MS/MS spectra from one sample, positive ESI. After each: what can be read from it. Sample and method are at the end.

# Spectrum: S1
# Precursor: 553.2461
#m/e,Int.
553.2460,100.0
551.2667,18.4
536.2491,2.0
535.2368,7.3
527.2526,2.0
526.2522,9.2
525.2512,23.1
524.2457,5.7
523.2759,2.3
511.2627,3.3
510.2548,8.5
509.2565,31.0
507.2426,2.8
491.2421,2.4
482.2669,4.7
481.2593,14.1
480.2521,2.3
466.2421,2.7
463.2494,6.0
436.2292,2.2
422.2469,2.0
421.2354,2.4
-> C32H33N4O5+; most likely C32H32N4O5 as [M+H]+. No structure assigned. (p = 0.77). It comes off at 7.6 min.
Peaks:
553.2460 C32H33N4O5+ (precursor)
525.2512 C31H33N4O4+ (loss of CO)
509.2565 C31H33N4O3+ (loss of CO2)
491.2421 C31H31N4O2+ (loss of CH2O3)
481.2593 C30H33N4O2+ (loss of C2O3)
463.2494 C30H31N4O+ (loss of C2H2O4)
422.2469 C30H32NO+

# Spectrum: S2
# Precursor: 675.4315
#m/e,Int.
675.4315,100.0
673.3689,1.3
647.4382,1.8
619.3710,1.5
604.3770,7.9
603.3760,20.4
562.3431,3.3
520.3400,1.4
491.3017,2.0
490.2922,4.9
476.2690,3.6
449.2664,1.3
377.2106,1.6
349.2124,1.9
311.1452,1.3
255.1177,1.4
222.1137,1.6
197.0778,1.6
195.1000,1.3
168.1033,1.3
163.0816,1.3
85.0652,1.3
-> C34H60N4NaO8+; most likely C34H60N4O8 as [M+Na]+. No structure assigned. It comes off at 7.7 min.

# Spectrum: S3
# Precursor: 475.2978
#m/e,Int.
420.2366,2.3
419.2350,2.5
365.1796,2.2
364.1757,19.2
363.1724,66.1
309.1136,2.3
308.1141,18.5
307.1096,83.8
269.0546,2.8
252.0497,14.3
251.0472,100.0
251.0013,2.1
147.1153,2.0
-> C28H44O4P+; most likely C28H43O4P as [M+H]+. No structure assigned. Class: Organic phosphoric acids and derivatives. (p = 0.90). It comes off at 8.0 min.
Structure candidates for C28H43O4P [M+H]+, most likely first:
bis(2,4-ditert-butylphenyl) hydrogen phosphate, CC(C)(C)c1ccc(OP(=O)(O)Oc2ccc(C(C)(C)C)cc2C(C)(C)C)c(C(C)(C)C)c1 (30%)
bis(2,6-ditert-butylphenyl) hydrogen phosphate, CC(C)(C)c1cccc(C(C)(C)C)c1OP(=O)(O)Oc1c(C(C)(C)C)cccc1C(C)(C)C (7%)
CC(C)(C)CC(C)(C)c1ccc(OP(=O)(O)Oc2ccc(C(C)(C)CC(C)(C)C)cc2)cc1 (4%)
bis(3,5-ditert-butylphenyl) hydrogen phosphate, CC(C)(C)c1cc(OP(=O)(O)Oc2cc(C(C)(C)C)cc(C(C)(C)C)c2)cc(C(C)(C)C)c1 (3%)
none of these (56%)
Peaks:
363.1724 C20H28O4P+
307.1096 C16H20O4P+
251.0472 C12H12O4P+

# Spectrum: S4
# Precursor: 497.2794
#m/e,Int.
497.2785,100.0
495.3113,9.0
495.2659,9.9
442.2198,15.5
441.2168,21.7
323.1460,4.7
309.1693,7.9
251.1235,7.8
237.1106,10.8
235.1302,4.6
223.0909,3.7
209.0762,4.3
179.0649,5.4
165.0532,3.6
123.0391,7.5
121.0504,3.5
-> [M+H]+ of C24H40N4O5S; best candidate, uncertain: Cc1c(C)c(S(=O)(=O)NC(N)=NCCCC(N)C(=O)OC(C)(C)C)c(C)c2c1OC(C)(C)CC2. A better scan would help confirm this. (p = 0.53). It comes off at 8.0 min.
Structure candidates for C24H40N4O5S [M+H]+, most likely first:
Cc1c(C)c(S(=O)(=O)NC(N)=NCCCC(N)C(=O)OC(C)(C)C)c(C)c2c1OC(C)(C)CC2 (53%)
none of these (47%)
Peaks:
497.2785 C24H41N4O5S+ (precursor)
441.2168 C20H33N4O5S+ (loss of C4H8)
323.1460 C21H23OS+
309.1693 C17H25O5+
235.1302 C12H17N3O2+•
165.0532 C7H7N3O2+•
123.0391 C2H7N2O4+
121.0504 C5H5N4+

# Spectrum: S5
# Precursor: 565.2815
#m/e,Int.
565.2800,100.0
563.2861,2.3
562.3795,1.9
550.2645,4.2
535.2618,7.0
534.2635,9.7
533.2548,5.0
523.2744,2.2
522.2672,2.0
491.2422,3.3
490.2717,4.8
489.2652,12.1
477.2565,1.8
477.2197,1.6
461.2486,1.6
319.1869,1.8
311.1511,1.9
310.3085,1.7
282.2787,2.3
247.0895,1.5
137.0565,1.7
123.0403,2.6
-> Tentative composition C34H37N4O4+. (p = 0.55). It comes off at 8.4 min.
Structure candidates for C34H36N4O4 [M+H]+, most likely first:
C=Cc1c(C)c2cc3nc(cc4nc(cc5cc(C)c(cc1[nH]2)[nH]5)C(C)=C4CCC(=O)OC)C(CCC(=O)OC)=C3C (7%)
Aristophyll B, C=Cc1c(C)c2cc3nc(cc4[nH]c(cc5nc(cc1[nH]2)C(C)=C5CC)c(C)c4C(=O)OC)C(CCC(=O)OC)=C3C (4%)
C=Cc1c(C)c2cc3nc(c4c5nc(cc6[nH]c(cc1[nH]2)c(C)c6CC)C(C)=C5COC4=O)C(CCC(=O)OC)C3C (4%)
none of these (85%)
Peaks:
565.2800 C34H37N4O4+ (precursor)
534.2635 C33H34N4O3+•
533.2548 C33H33N4O3+ (loss of CH4O)
491.2422 C31H31N4O2+ (loss of C3H6O2)
489.2652 C32H33N4O+ (loss of C2H4O3)
477.2197 C34H27N3+•
123.0403 C2H7N2O4+

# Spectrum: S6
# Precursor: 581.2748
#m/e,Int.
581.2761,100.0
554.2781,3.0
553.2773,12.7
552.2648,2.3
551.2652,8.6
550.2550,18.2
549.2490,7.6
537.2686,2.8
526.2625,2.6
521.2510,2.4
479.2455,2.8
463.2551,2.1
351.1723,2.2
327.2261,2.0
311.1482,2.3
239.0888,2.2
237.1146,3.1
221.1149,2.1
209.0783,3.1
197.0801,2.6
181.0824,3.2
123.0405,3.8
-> Losses from the precursor: CO to 553.2773, CH2O to 551.2652, CH4O to 549.2490, C2H4O2 to 521.2510. No confident formula. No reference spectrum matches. It comes off at 8.4 min.

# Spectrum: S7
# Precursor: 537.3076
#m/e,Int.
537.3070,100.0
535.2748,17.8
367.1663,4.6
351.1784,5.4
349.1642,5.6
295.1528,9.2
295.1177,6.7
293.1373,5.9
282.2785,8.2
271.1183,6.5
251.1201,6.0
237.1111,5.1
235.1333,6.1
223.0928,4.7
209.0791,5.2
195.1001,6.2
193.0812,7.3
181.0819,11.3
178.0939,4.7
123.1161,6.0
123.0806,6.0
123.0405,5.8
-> By mass alone: 123.1161 C9H15+, 123.0806 C8H11O+. No confident formula. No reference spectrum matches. It comes off at 8.9 min.

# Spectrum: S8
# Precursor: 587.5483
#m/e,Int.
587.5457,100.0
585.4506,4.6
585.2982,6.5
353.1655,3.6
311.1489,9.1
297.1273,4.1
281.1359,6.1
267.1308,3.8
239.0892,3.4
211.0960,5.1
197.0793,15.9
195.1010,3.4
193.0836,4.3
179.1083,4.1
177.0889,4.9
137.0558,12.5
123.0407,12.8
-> Tentative composition C36H72N2NaO2+. Another ion of the same compound would help confirm this. It comes off at 9.1 min.

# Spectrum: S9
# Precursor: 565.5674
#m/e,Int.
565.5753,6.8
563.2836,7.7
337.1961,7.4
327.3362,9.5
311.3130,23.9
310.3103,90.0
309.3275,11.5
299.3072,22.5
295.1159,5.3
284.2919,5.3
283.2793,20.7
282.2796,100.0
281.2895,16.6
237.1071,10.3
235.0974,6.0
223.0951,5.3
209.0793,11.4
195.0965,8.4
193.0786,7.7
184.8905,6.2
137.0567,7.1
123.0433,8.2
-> C36H73N2O2+; most likely C36H72N2O2 as [M+H]+. No structure assigned. A better scan would help confirm this. (p = 0.75). It comes off at 9.1 min.
Structure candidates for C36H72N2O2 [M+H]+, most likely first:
N-[2-(hexadecanoylamino)ethyl]octadecanamide, CCCCCCCCCCCCCCCCCC(=O)NCCNC(=O)CCCCCCCCCCCCCCC (22%)
N-[4-(hexadecanoylamino)butyl]hexadecanamide, CCCCCCCCCCCCCCCC(=O)NCCCCNC(=O)CCCCCCCCCCCCCCC (11%)
none of these (67%)
Peaks:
327.3362 C20H43N2O+
310.3103 C20H40NO+
309.3275 C20H41N2+
282.2796 C18H36NO+
123.0433 C7H7O2+

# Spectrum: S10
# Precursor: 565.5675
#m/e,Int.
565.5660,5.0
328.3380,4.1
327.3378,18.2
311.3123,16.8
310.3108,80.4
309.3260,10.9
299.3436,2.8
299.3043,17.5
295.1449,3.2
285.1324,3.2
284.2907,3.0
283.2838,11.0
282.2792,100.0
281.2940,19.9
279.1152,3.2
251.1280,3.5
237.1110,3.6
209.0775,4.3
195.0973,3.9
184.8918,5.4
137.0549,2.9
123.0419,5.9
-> [M+H]+ of C36H72N2O2; probably N-[2-(hexadecanoylamino)ethyl]octadecanamide, CCCCCCCCCCCCCCCCCC(=O)NCCNC(=O)CCCCCCCCCCCCCCC or a near isomer. (p = 0.72). It comes off at 9.2 min.
Structure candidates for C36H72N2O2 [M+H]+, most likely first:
N-[2-(hexadecanoylamino)ethyl]octadecanamide, CCCCCCCCCCCCCCCCCC(=O)NCCNC(=O)CCCCCCCCCCCCCCC (72%)
none of these (28%)
Peaks:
565.5660 C36H73N2O2+ (precursor)
327.3378 C20H43N2O+
310.3108 C20H40NO+
309.3260 C20H41N2+
299.3043 C18H39N2O+
282.2792 C18H36NO+
281.2940 C18H37N2+

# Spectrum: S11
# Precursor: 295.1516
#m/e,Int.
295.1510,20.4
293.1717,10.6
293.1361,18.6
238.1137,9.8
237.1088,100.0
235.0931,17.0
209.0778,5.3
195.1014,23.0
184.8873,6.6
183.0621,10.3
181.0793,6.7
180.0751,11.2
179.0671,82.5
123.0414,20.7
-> Tentative composition C14H24NaO5+. (p = 0.80). It comes off at 9.6 min.
Structure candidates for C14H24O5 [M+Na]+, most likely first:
1,2-bis[(4S)-2,2-dimethyl-1,3-dioxolan-4-yl]but-3-en-2-ol, C=CC(O)(CC1COC(C)(C)O1)C1COC(C)(C)O1 (16%)
none of these (84%)
Peaks:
295.1510 C14H24NaO5+ (precursor)
237.1088 C11H18NaO4+ (loss of C3H6O)
235.0931 C11H16NaO4+ (loss of C3H8O)
209.0778 C9H14NaO4+ (loss of C5H10O)
195.1014 C11H15O3+
183.0621 C7H12NaO4+
179.0671 C8H12NaO3+
123.0414 C5H8NaO2+

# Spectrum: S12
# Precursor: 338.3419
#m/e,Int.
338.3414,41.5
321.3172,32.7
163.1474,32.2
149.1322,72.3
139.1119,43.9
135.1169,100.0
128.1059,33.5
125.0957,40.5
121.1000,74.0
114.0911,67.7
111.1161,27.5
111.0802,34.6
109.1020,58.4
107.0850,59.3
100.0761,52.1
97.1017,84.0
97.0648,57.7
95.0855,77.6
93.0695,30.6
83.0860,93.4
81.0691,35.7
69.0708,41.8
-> C22H44NO+; most likely C22H43NO as [M+H]+. No structure assigned. (p = 0.95). It comes off at 9.7 min.
Peaks:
338.3414 C22H44NO+ (precursor)
163.1474 C12H19+
149.1322 C11H17+
139.1119 C9H15O+
135.1169 C10H15+
128.1059 C7H14NO+
125.0957 C8H13O+
114.0911 C6H12NO+
111.1161 C8H15+
111.0802 C7H11O+
109.1020 C8H13+
107.0850 C8H11+
100.0761 C5H10NO+
97.1017 C7H13+
97.0648 C6H9O+
95.0855 C7H11+
93.0695 C7H9+
83.0860 C6H11+
81.0691 C6H9+
69.0708 C5H9+

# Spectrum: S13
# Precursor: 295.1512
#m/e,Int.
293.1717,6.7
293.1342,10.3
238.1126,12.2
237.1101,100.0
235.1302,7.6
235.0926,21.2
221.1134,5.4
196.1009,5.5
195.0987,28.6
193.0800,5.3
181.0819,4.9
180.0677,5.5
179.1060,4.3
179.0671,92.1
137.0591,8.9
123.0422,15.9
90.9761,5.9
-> Tentative composition C14H24NaO5+. (p = 0.80). It comes off at 10.2 min.
Structure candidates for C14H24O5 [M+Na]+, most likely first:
1,2-bis[(4S)-2,2-dimethyl-1,3-dioxolan-4-yl]but-3-en-2-ol, C=CC(O)(CC1COC(C)(C)O1)C1COC(C)(C)O1 (16%)
none of these (84%)
Peaks:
237.1101 C11H18NaO4+ (loss of C3H6O)
235.1302 C12H20NaO3+ (loss of C2H4O2)
235.0926 C11H16NaO4+ (loss of C3H8O)
221.1134 C11H18NaO3+ (loss of C3H6O2)
195.0987 C9H16NaO3+
179.1060 C11H15O2+
179.0671 C8H12NaO3+
137.0591 C8H9O2+
123.0422 C5H8NaO2+

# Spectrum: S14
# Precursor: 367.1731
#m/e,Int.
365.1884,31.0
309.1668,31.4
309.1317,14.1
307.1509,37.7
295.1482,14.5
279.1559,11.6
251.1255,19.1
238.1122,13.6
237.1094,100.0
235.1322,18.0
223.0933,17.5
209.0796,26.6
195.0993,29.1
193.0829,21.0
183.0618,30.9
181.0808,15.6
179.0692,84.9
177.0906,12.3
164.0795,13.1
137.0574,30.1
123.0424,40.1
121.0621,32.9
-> C17H28NaO7+; most likely C17H28O7 as [M+Na]+. No structure assigned. A better scan would help confirm this. (p = 0.77). It comes off at 10.3 min.
Peaks:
309.1668 C15H26NaO5+ (loss of C2H2O2)
307.1509 C15H24NaO5+ (loss of C2H4O2)
279.1559 C14H24NaO4+ (loss of C3H4O3)
251.1255 C12H20NaO4+
237.1094 C11H18NaO4+
235.1322 C14H19O3+
223.0933 C10H16NaO4+
209.0796 C11H13O4+
195.0993 C9H16NaO3+
193.0829 C9H14NaO3+
183.0618 C7H12NaO4+
179.0692 C10H11O3+
177.0906 C11H13O2+
137.0574 C6H10NaO2+
123.0424 C5H8NaO2+
121.0621 C6H10NaO+

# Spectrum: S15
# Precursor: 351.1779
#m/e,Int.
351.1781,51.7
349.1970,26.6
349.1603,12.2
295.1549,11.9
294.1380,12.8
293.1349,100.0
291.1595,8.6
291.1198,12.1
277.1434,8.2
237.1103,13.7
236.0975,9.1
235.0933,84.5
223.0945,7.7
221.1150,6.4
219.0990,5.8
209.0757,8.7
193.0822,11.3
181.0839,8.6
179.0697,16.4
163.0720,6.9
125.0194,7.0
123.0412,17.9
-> C17H28NaO6+; most likely C17H28O6 as [M+Na]+. No structure assigned. (p = 0.84). It comes off at 10.4 min.
Peaks:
351.1781 C17H28NaO6+ (precursor)
295.1549 C16H23O5+ (loss of CH5NaO)
293.1349 C14H22NaO5+ (loss of C3H6O)
291.1595 C17H23O4+ (loss of H5NaO2)
291.1198 C14H20NaO5+ (loss of C3H8O)
277.1434 C16H21O4+ (loss of CH7NaO2)
237.1103 C11H18NaO4+
235.0933 C11H16NaO4+
223.0945 C10H16NaO4+
221.1150 C11H18NaO3+
219.0990 C11H16NaO3+
181.0839 C8H14NaO3+
179.0697 C10H11O3+
163.0720 C8H12NaO2+
123.0412 C5H8NaO2+

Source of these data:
Source: Ceratotherium simum simum
Mass spectrometer: maXis
Preparation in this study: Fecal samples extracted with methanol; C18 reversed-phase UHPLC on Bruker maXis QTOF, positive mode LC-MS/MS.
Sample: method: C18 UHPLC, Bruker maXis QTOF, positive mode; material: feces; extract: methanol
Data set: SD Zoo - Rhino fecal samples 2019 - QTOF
Tags: rhino, transition, fecal metabolome
